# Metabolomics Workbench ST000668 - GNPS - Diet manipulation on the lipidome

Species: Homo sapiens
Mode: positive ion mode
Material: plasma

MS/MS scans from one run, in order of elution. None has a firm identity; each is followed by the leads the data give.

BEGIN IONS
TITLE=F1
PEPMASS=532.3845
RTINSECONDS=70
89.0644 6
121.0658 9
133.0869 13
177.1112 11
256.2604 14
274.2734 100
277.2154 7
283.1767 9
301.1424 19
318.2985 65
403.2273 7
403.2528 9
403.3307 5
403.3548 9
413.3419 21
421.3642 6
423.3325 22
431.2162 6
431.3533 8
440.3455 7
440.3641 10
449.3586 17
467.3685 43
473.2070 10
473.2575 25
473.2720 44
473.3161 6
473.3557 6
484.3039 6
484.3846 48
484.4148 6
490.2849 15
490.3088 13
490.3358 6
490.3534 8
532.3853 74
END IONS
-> Ion formula probably C28H54NO8+. This scan alone may not settle the call.

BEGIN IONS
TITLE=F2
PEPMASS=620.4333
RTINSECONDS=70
133.0861 11 C6H13O3+
233.1886 6 C16H25O+
256.2652 13 C16H34NO+
263.2448 5
274.2724 81 C16H36NO2+
277.2173 12 C18H29O2+
283.1696 9 C19H23O2+
301.1375 10
318.2975 37
377.2957 6
403.3589 6
413.3434 8
427.2502 8
431.2196 7
431.3513 20
440.2472 8 C19H38NO10+
440.3585 14
449.3628 12
467.3456 5
467.3702 21 C28H51O5+
473.2603 50
484.3815 38 C31H50NO3+
490.2841 9
490.2990 14 C24H44NO9+
490.3538 9 C29H48NO5+
502.4099 7 C28H56NO6+
515.3589 18 C28H51O8+
520.2381 8
520.4037 5 C31H54NO5+
532.2733 32
532.3353 9
532.3936 100
532.4455 6
537.3367 12
537.4050 29 C31H55NO6+•
620.4363 61 C32H62NO10+ precursor
END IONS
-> Ion formula probably C32H62NO10+. This scan alone may not settle the call. (p = 0.73)

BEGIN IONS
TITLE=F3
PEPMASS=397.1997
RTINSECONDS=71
69.0344 3
83.0503 2
95.0510 3
101.0236 6 C4H5O3+
107.0868 9
111.0445 3
119.0861 48 C9H11+
129.0540 7 C6H9O3+
133.0647 41 C9H9O+
133.1002 8 C10H13+
135.0804 90 C9H11O+
145.1013 9 C11H13+
149.0237 4 C8H5O3+
149.0957 11 C10H13O+
156.0948 3
157.1011 6 C12H13+
161.0964 5 C11H13O+
171.1153 6
173.0958 5 C12H13O+
199.1114 7 C14H15O+
207.1012 43 C12H15O3+
217.1219 4 C14H17O2+
263.1274 30 C15H19O4+
324.2403 2
397.1996 100 C24H29O5+ precursor
END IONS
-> Ion formula probably C24H29O5+. (p = 0.58).
Ranked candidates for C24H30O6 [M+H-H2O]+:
  10% Dimethyldibenzylidene sorbitol, Cc1ccc(C2OC3COC(c4ccc(C)c(C)c4)OC3C(C(O)CO)O2)cc1C
  3% Cc1cc(C)cc(C2OC3COC(c4cc(C)cc(C)c4)OC3C(C(O)CO)O2)c1
  87% none of these

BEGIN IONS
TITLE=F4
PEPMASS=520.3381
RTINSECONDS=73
124.9990 3
184.0734 100 C5H15NO4P+
397.1998 8
419.1805 2
465.2253 3
482.3178 3
502.3271 3
518.3209 18
520.3385 92 C26H51NO7P+ precursor
END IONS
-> C26H51NO7P+; most likely C26H50NO7P as [M+H]+. No structure assigned. Class: Glycerophospholipids. (p = 0.81)

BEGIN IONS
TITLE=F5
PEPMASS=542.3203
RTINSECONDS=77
104.1076 1
146.9813 4 C2H5NaO4P+
184.0727 6
337.2728 5
359.2549 1
371.2264 2
476.3109 4
483.2458 38 C23H41NaO7P+
494.3221 43
525.1789 1
542.3200 100 C26H50NNaO7P+ precursor
END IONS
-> Composition C26H50NNaO7P+; not identified further. Class: Glycerophospholipids. Another ion of the same compound would help confirm this. (p = 0.93)

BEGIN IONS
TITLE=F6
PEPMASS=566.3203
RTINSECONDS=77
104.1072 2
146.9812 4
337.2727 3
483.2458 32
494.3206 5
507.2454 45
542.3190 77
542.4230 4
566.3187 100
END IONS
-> Composition C28H50NNaO7P+; not identified further.

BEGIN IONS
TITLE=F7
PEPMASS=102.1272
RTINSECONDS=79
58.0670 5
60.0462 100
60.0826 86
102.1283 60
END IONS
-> Ion formula probably C6H16N+. Much of the strong signal is not assigned to this ion.

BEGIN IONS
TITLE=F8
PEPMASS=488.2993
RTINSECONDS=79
99.0431 3
119.0843 17
133.0640 82 C9H9O+
133.0999 5
135.0785 15
141.0885 4
141.0978 2
147.1166 4 C11H15+
159.0206 22
173.0921 2
177.1287 4 C12H17O+
180.0382 2
187.1112 2
215.0842 11 C17H11+
216.0653 6 C12H10NO3+
219.0744 2
231.1008 14 C14H15O3+
249.1097 51
263.2408 9
291.1565 4
306.2785 9 C20H36NO+
309.1674 13
309.1879 2
309.2364 3
336.1924 2
337.2717 100 C21H37O3+
371.1993 56 C26H27O2+
415.2011 3
417.3824 2
425.2460 7
435.3807 3
460.2883 9
471.2657 3
478.2417 2
478.2887 87
488.2963 31 C28H42NO6+ precursor
END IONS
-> Ion formula probably C28H42NO6+. This spectrum alone may not be enough to confirm it. (p = 0.68)

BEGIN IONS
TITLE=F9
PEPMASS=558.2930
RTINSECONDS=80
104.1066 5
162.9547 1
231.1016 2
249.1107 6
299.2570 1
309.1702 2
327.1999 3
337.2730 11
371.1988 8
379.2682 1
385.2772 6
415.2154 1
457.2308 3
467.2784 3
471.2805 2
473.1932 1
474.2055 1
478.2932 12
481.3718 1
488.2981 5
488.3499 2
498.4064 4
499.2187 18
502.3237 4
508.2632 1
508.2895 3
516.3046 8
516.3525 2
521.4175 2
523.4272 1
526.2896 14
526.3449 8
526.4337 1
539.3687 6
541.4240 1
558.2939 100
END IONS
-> Ion formula probably C26H50KNO7P+. Another ion of the same compound would help confirm this.

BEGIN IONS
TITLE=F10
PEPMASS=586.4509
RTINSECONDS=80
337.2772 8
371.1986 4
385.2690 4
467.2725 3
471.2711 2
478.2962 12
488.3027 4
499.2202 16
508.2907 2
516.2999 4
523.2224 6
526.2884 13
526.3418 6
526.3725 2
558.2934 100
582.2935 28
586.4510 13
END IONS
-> Ion formula probably C29H64NO10+. This scan alone may not settle the call. Much of the strong signal is not assigned to this ion.

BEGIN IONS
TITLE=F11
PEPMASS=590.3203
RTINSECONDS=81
133.0865 4
221.1402 3
249.1108 3
291.2251 2
327.1994 3
337.2696 3
371.1960 3
385.2715 4
415.2477 7
457.2358 4
471.2769 2
478.2916 6
498.4050 7
499.2209 19
516.2574 3
516.2999 15
516.3419 3
523.2145 5
526.2740 3
526.2961 5 C27H45NO7P+
526.3466 9
531.2363 3
539.3670 5
558.2930 100 C29H46NNaO6P+
573.4042 4
582.2916 26
586.4491 15
590.3197 11 C30H50NNaO7P+ precursor
END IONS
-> Ion formula probably C30H50NNaO7P+. Class: Glycerophospholipids. This scan alone may not settle the call. (p = 0.79)

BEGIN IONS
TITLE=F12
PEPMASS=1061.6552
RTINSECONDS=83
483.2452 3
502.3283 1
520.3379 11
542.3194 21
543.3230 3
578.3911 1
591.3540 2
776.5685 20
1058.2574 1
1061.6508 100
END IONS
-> Ion formula probably C52H100N2NaO14P2+. This scan alone may not settle the call.

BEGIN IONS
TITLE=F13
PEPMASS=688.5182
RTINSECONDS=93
89.0610 1
133.0857 4 C6H13O3+
177.1116 3 C8H17O4+
184.0729 2
221.1378 1
459.2784 1
503.3043 17 C22H47O12+
520.3392 1
529.3466 2
534.2938 1
547.3574 21
671.4907 2 C34H71O12+
686.3168 1
688.5186 100 C34H74NO12+ precursor
END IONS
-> Ion formula probably C34H74NO12+. (p = 0.70).
Ranked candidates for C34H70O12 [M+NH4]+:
  19% CCCCCCCCCCCCOCCOCCOCCOCCOCCOCCOCCOCCOCCOCCOCCO
  8% CCCCCCCCCOCCOCCOCCOCCOCCOCCOCCOCCOCCOCCOCCOCCC
  3% CCCCCCCCOCCOCCOCCOCCOCCOCCOCCOCCOCCOCCOCCOCCCC
  70% none of these

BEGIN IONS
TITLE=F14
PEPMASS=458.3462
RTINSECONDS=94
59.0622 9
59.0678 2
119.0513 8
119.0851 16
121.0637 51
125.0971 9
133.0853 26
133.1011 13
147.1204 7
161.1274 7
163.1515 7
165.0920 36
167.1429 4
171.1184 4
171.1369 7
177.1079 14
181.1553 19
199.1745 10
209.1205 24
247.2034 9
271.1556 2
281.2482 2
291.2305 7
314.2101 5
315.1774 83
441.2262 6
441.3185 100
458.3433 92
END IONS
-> Low-mass fragments fit 133.1011 C10H13+, 125.0971 C8H13O+, 119.0851 C9H11+.

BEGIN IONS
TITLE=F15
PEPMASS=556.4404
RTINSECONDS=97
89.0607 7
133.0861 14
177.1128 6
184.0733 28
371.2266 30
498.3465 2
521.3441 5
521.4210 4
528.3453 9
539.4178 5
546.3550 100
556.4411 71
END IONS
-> Composition C28H62NO9+; not identified further.

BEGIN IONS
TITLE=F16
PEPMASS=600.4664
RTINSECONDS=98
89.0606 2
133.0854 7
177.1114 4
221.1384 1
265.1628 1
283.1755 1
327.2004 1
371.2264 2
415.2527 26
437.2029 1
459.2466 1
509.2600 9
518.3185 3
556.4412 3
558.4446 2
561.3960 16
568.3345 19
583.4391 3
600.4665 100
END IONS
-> [M+NH4]+ of C30H62O10; a weak lead is Polidocanol, CCCCCCCCCCCCOCCOCCOCCOCCOCCOCCOCCOCCOCCO or something close to it.
